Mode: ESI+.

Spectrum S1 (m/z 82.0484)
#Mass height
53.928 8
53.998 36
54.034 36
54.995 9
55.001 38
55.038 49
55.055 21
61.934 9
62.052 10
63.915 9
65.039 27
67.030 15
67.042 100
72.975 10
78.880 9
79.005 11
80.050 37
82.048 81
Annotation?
Mass differences fit HCN to 55.038. The spectrum may be mixed. tR 3.6 min. CE 35.

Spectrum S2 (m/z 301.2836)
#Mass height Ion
240.231 100 C15H30NO+
301.284 29 C17H37N2O2+ (precursor)
Annotation?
[M+H]+ of C17H36N2O2; probably lauramidopropyl dimethylamine oxide, CCCCCCCCCCCC(=O)NCCC[N+](C)(C)[O-] or a near isomer. Estimated probability 0.77. tR 3.6 min. CE 35.
Candidates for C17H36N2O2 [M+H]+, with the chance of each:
  lauramidopropyl dimethylamine oxide, CCCCCCCCCCCC(=O)NCCC[N+](C)(C)[O-]: 0.77
  other: 0.23

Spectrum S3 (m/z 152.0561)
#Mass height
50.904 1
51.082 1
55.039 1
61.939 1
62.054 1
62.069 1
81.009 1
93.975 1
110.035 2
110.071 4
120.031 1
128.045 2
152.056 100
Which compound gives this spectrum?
Composition C5H6N5O+; not identified further. A better scan would help confirm this. tR 3.6 min. CE 35.

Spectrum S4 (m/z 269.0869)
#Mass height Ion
55.078 5
59.050 25 C3H7O+
71.979 5
91.862 25
112.050 10 C4H6N3O+
117.091 11
137.045 100 C5H5N4O+
141.827 5
158.956 6
195.813 7
198.251 6
211.182 6
213.136 6
228.268 19
238.032 6
251.184 6
252.188 7
Best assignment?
Tentative composition C10H13N4O5+. The call may need more than this one scan. Estimated probability 0.72. tR 3.7 min. CE 35.
Candidates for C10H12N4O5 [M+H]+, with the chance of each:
  Inosine, O=c1nc[nH]c2c1ncn2C1OC(CO)C(O)C1O: 0.39
  Allopurinol riboside, OCC1OC(n2ncc3c(O)ncnc32)C(O)C1O: 0.09
  other: 0.52

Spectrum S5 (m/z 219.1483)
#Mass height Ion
60.081 6 C3H10N+
137.045 12
160.075 100 C10H10NO+
219.148 7 C13H19N2O+ (precursor)
Annotation?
Composition C13H19N2O+; not identified further. Estimated probability 1.00. tR 3.7 min. CE 35.
Candidates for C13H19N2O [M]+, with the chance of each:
  Cinobufotenine, C[N+](C)(C)CCc1c[nH]c2ccc(O)cc12: 0.30
  other: 0.70

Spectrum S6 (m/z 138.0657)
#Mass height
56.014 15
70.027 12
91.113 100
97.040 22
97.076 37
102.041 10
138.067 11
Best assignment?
Tentative composition C6H8N3O+. The call may need more than this one scan. tR 3.7 min. CE 35.

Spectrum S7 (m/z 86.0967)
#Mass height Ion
56.050 4 C3H6N+
71.073 57
86.097 100 C5H12N+ (precursor)
Which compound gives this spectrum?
Tentative composition C5H12N+. Estimated probability 0.84. tR 3.7 min. CE 35.
Candidates, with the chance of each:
  n,n,n-trimethylethenaminium, C=C[N+](C)(C)C as [M]+: 0.17
  diethyl(methanidylidene)azanium, [CH-]=[N+](CC)CC as [M+H]+: 0.07
  N-ethenyl-N-methylethanamine, C=CN(C)CC as [M+H]+: 0.03
  other: 0.73

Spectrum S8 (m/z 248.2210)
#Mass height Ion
57.071 8 C4H9+
69.070 5 C5H9+
70.066 8 C4H8N+
88.076 20 C4H10NO+
91.861 4
91.864 8
106.086 100 C4H12NO2+
248.222 13 C13H30NO3+ (precursor)
Annotation?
C13H30NO3+; most likely C13H29NO3 as [M+H]+. No structure assigned. Estimated probability 0.81. tR 3.7 min. CE 35.

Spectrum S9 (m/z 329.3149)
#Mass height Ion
71.086 4 C5H11+
268.262 100 C17H34NO+
329.315 17 C19H41N2O2+ (precursor)
Which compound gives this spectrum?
[M+H]+ of C19H40N2O2; probably N,N-dimethyl-3-(tetradecanoylamino)propan-1-amine oxide, CCCCCCCCCCCCCC(=O)NCCC[N+](C)(C)[O-] or a near isomer. Estimated probability 0.70. tR 3.7 min. CE 35.
Candidates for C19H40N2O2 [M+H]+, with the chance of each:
  N,N-dimethyl-3-(tetradecanoylamino)propan-1-amine oxide, CCCCCCCCCCCCCC(=O)NCCC[N+](C)(C)[O-]: 0.70
  other: 0.30

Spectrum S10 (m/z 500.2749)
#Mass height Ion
62.061 26 C2H8NO+
67.055 38 C5H7+
79.055 24 C6H7+
81.070 31 C6H9+
91.055 34 C7H7+
93.070 32 C7H9+
95.086 23 C7H11+
97.065 7 C6H9O+
98.984 8 H4O4P+
105.070 21 C8H9+
107.085 14 C8H11+
109.101 7 C8H13+
117.070 18 C9H9+
119.085 20 C9H11+
121.101 10 C9H13+
129.054 10 C6H9O3+
129.070 8 C10H9+
131.085 20 C10H11+
133.101 9 C10H13+
145.101 13 C11H13+
159.117 10 C12H15+
359.257 100
What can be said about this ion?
Composition C25H43NO7P+; not identified further. Estimated probability 1.00. tR 3.8 min. CE 35.

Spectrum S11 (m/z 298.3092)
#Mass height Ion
54.963 2
57.070 7 C4H9+
60.081 18 C3H10N+
67.055 5 C5H7+
71.086 6 C5H11+
81.070 10 C6H9+
83.086 3 C6H11+
85.065 2 C5H9O+
85.101 3 C6H13+
86.068 2
87.044 6
95.086 6 C7H11+
104.971 3
109.101 4 C8H13+
131.030 2
150.845 2
151.094 2
159.008 3
197.210 3
239.236 20 C16H31O+
248.295 3
298.309 100 C19H40NO+ (precursor)
Best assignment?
C19H40NO+; most likely C19H40NO as [M]+. No structure assigned. Estimated probability 0.73. tR 3.8 min. CE 35.
Candidates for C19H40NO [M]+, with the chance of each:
  CCCCCCCCCCCCC(=O)CCC[N+](C)(C)C (in silico): 0.15
  trimethyl(5-oxohexadecyl)azanium, CCCCCCCCCCCC(=O)CCCC[N+](C)(C)C: 0.05
  other: 0.80

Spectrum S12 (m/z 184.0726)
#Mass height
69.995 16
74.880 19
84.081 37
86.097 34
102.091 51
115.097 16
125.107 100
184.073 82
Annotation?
Composition C5H15NO4P+; not identified further. A better scan would help confirm this. tR 3.8 min. CE 35.

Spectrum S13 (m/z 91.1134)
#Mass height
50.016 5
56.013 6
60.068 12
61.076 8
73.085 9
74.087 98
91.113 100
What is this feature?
Mass differences fit NH3 to 74.087. tR 3.8 min. CE 35.

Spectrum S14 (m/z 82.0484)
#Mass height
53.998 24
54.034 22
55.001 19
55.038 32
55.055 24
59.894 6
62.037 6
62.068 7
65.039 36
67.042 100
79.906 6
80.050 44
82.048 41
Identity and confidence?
Mass differences fit HCN to 55.038. The spectrum may be mixed. tR 3.8 min. CE 35.

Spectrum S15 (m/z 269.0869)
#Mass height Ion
137.045 100 C5H5N4O+
Identity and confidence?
[M+H]+ of C10H12N4O5; best candidate, uncertain: Inosine, O=c1nc[nH]c2c1ncn2C1OC(CO)C(O)C1O. Estimated probability 0.62. tR 3.9 min. CE 35.
Candidates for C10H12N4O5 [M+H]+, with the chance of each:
  Inosine, O=c1nc[nH]c2c1ncn2C1OC(CO)C(O)C1O: 0.62
  Allopurinol riboside, OCC1OC(n2ncc3c(O)ncnc32)C(O)C1O: 0.14
  other: 0.24

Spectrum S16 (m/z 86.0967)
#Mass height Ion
56.050 3 C3H6N+
71.073 48
86.097 100 C5H12N+ (precursor)
Annotation?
Tentative composition C5H12N+. Estimated probability 0.84. tR 3.9 min. CE 35.
Candidates, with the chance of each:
  n,n,n-trimethylethenaminium, C=C[N+](C)(C)C as [M]+: 0.17
  diethyl(methanidylidene)azanium, [CH-]=[N+](CC)CC as [M+H]+: 0.07
  N-ethenyl-N-methylethanamine, C=CN(C)CC as [M+H]+: 0.03
  other: 0.73

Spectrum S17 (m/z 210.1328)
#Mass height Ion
57.034 6 C3H5O+
59.050 4 C3H7O+
59.061 7
70.066 20 C4H8N+
88.076 48 C4H10NO+
106.086 100 C4H12NO2+ (*N(CCO)CCO)
118.086 23 C5H12NO2+
151.075 18
210.133 45 C8H20NO5+ (precursor)
Which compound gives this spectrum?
[M+H]+ of C8H19NO5, probably bis-tris, OCCN(CCO)C(CO)(CO)CO. Estimated probability 0.86. tR 3.9 min. CE 35.
Candidates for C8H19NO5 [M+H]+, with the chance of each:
  bis-tris, OCCN(CCO)C(CO)(CO)CO: 0.86
  other: 0.14

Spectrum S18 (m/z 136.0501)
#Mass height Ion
53.998 87 C2NO+
54.963 5
54.974 5
65.043 6
67.030 19 C3H3N2+
71.047 4
91.055 100
95.024 37 C4H3N2O+
95.069 6
114.050 6
136.052 9 C6H6N3O+ (precursor)
What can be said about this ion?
Composition C6H6N3O+; not identified further. Estimated probability 0.97. The spectrum may be mixed. tR 3.9 min. CE 35.

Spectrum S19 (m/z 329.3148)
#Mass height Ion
268.262 100 C17H34NO+
329.315 12 C19H41N2O2+ (precursor)
Best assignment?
[M+H]+ of C19H40N2O2; probably N,N-dimethyl-3-(tetradecanoylamino)propan-1-amine oxide, CCCCCCCCCCCCCC(=O)NCCC[N+](C)(C)[O-] or a near isomer. Estimated probability 0.78. tR 3.9 min. CE 35.
Candidates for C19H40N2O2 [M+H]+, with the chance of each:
  N,N-dimethyl-3-(tetradecanoylamino)propan-1-amine oxide, CCCCCCCCCCCCCC(=O)NCCC[N+](C)(C)[O-]: 0.78
  other: 0.22

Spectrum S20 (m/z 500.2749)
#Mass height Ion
62.061 22 C2H8NO+
67.055 37 C5H7+
79.055 28 C6H7+
81.070 36 C6H9+
86.097 9 C5H12N+
91.054 35 C7H7+
93.070 31 C7H9+
95.086 17 C7H11+
98.984 9 H4O4P+
105.070 23 C8H9+
107.086 8 C8H11+
117.070 14 C9H9+
119.086 22 C9H11+
129.054 10 C6H9O3+
129.070 9 C10H9+
131.085 23 C10H11+
133.101 9 C10H13+
145.101 10 C11H13+
159.116 11 C12H15+
201.164 10 C15H21+
359.220 12
359.257 100
Identity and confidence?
Composition C25H43NO7P+; not identified further. Likely class: Glycerophospholipids. Estimated probability 1.00. tR 3.9 min. CE 35.

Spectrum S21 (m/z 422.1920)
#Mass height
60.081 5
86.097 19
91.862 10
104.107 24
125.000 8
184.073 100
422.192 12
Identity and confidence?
Small ions: 104.107 C5H14NO+, 86.097 C5H12N+. Often a marker: 104.107 (choline); isomers are possible. Ranked ion formulas (unconfirmed): C18H33NO8P+ (score 0.49, explains 52%). tR 4.0 min. CE 35.

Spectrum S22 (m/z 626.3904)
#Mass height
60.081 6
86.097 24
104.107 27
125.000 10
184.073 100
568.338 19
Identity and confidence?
Small ions: 104.107 C5H14NO+, 86.097 C5H12N+. Often a marker: 104.107 (choline); isomers are possible. tR 4.0 min. CE 35.

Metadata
Instrument: Thermo Q Exactive Orbitrap
Sample metadata: run type: pooled QC; chromatography: HILIC; Thermo Accucore Amide HILIC (150 x 2.1mm, 2.6um); material: Eye tissue
Project: Metabolomic analysis of Axon Regeneration in Xenopus laevis Retina
Accession: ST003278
